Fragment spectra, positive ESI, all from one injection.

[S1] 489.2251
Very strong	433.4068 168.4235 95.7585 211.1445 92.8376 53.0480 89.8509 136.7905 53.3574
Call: Composition C28H34NaO6+; not identified further. This ion alone may not settle the call. Some main peaks are unassigned, so the spectrum may be mixed. RT = 200 s

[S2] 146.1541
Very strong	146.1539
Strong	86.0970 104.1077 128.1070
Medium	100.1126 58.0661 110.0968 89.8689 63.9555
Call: C8H20NO+; most likely C8H19NO as [M+H]+. No structure assigned. RT = 196 s.
Peak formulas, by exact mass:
  146.1539 = C8H20NO+ precursor
  104.1077 = C5H14NO+ (loss of C3H6)
  100.1126 = C6H14N+ (loss of C2H6O)
  86.0970 = C5H12N+ (loss of C3H8O)
  58.0661 = C3H8N+ (loss of C5H12O)

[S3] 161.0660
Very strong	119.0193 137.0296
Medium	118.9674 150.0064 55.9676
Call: Probably not a sample metabolite as such: magnesium adduct ion, MgC5H13O4+. A better scan would help confirm this. RT = 197 s

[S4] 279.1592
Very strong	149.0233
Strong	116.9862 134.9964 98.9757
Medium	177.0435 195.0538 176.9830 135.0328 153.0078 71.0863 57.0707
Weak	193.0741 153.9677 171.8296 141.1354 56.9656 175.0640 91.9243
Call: Tentative composition C16H23O4+. The call may need more than this one scan. Some main peaks are unassigned, so the spectrum may be mixed. The spectrum may be mixed. RT = 197 s

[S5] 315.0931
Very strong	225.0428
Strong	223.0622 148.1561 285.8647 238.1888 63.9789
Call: Reads as siloxane background ion. A better scan would help confirm this. RT = 196 s

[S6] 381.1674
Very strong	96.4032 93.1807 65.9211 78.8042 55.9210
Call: Composition C21H26NaO5+; not identified further. This ion alone may not settle the call. Some main peaks are unassigned, so the spectrum may be mixed. RT = 196 s

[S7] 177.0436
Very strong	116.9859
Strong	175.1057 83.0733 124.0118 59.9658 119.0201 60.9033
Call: Probably not a sample metabolite as such: calcium adduct ion, CaC5H13O4+. A better scan would help confirm this. The spectrum may be mixed. RT = 200 s

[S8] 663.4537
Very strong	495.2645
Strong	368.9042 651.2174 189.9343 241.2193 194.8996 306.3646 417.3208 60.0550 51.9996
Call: Composition C42H64O4P+; not identified further. A better scan would help confirm this. Some main peaks are unassigned, so the spectrum may be mixed. RT = 198 s

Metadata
Organism: Homo sapiens
MS platform: Thermo Scientific Q Exactive Orbitrap
Treatment: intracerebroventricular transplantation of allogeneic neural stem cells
Time: run-in start (before transplantation)
Material: cerebrospinal fluid
Method: lipidomics positive mode
Clinical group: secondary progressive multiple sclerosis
Run details: time group: START
Project: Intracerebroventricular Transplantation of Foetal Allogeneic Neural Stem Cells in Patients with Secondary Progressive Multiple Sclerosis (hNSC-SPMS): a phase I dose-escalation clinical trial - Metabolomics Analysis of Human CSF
